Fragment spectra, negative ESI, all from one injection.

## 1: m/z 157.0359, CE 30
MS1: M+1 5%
71.0251 [4];
89.0245 [100];
97.0044 [28] "C3HN2O2- loss of CH4N2O";
114.0301 [25] "C3H4N3O2- loss of HNCO";
157.0371 [2] "precursor"
-> [M-H]- of C4H6N4O3; a weak lead is Allantoin, NC(=O)NC1N=C(O)N=C1O or something close to it. Estimated probability 0.67. RT 3.7 min.
Ranked candidates for C4H6N4O3 [M-H]-: Allantoin, NC(=O)NC1N=C(O)N=C1O (0.49); none of these (0.51)

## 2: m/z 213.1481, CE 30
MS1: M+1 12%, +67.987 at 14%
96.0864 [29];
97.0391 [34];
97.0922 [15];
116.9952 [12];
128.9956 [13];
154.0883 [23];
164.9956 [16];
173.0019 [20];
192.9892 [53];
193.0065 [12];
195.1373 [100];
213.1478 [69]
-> Mass differences fit H2O to 195.1373. No confident formula. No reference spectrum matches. RT 3.8 min.

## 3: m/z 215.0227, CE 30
64.9942 [4];
96.9598 [100] "HO4S-";
166.9929 [12];
178.9201 [6];
194.9873 [21];
195.0062 [8];
215.0228 [80] "precursor"
-> Ion C5H11O7S-, likely [M-H]- of C5H12O7S; structure open. Estimated probability 0.83. RT 3.9 min.
Ranked candidates for C5H12O7S [M-H]-: [3-hydroxy-2,2-bis(hydroxymethyl)propyl] hydrogen sulfate, O=S(=O)(O)OCC(CO)(CO)CO (in silico) (0.07); CC(O)C(O)C(O)COS(=O)(=O)O (in silico) (0.03); none of these (0.90)

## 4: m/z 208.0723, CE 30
77.0861 [4];
82.0296 [10] "C4H4NO-";
92.9954 [7];
96.9382 [4];
124.0505 [4] "C5H6N3O- loss of C4H4O2";
125.0356 [5] "C5H5N2O2- loss of C4H5NO";
166.0615 [100] "C7H8N3O2- loss of C2H2O";
208.0725 [8] "precursor"
-> Ion C9H10N3O3-, likely [M-H]- of C9H11N3O3; structure open. Estimated probability 0.89. RT 3.9 min.

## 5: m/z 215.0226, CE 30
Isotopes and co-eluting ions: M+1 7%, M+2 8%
96.9599 [100] "HO4S-";
115.9186 [3];
128.9949 [7];
130.9938 [3];
134.8434 [3];
166.7988 [3];
166.9912 [8];
175.0013 [3];
178.9186 [4];
194.9881 [15];
195.0065 [5];
215.0220 [75] "precursor"
-> Ion C5H11O7S-, likely [M-H]- of C5H12O7S; structure open. Likely class: Organic sulfuric acids and derivatives. Estimated probability 0.83. RT 4.0 min.
Ranked candidates for C5H12O7S [M-H]-: [3-hydroxy-2,2-bis(hydroxymethyl)propyl] hydrogen sulfate, O=S(=O)(O)OCC(CO)(CO)CO (in silico) (0.07); CC(O)C(O)C(O)COS(=O)(=O)O (in silico) (0.03); none of these (0.90)

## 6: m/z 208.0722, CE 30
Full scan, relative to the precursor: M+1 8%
82.0297 [9] "C4H4NO-";
92.9958 [9];
124.0512 [3];
125.0351 [7] "C5H5N2O2- loss of C4H5NO";
166.0616 [100] "C7H8N3O2- loss of C2H2O";
180.9902 [4];
208.0727 [8] "precursor"
-> Ion C9H10N3O3-, likely [M-H]- of C9H11N3O3; structure open. Estimated probability 0.89. RT 4.0 min.

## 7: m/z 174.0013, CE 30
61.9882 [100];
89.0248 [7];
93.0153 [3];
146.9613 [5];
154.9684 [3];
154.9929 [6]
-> Candidate ion formulas, none certain: C6H2F2NO3-, score 0.12. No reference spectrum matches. RT 4.1 min.

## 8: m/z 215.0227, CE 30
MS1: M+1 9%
96.9600 [98] "HO4S-";
116.9950 [7];
128.9946 [7];
166.9920 [16];
194.9874 [25];
195.0064 [7];
206.7823 [5];
215.0224 [100] "precursor"
-> Ion C5H11O7S-, likely [M-H]- of C5H12O7S; structure open. Likely class: Organic sulfuric acids and derivatives. Estimated probability 0.83. RT 4.1 min.
Ranked candidates for C5H12O7S [M-H]-: [3-hydroxy-2,2-bis(hydroxymethyl)propyl] hydrogen sulfate, O=S(=O)(O)OCC(CO)(CO)CO (in silico) (0.07); CC(O)C(O)C(O)COS(=O)(=O)O (in silico) (0.03); none of these (0.90)

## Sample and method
Acquired on: Thermo Q Exactive HF hybrid Orbitrap
Run type: pooled QC
Sample: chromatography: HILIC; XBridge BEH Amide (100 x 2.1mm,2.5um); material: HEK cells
Title: Photoaffinity ligand of Cystic Fibrosis corrector VX-445 identifies SCCPDH as an off-target
Repository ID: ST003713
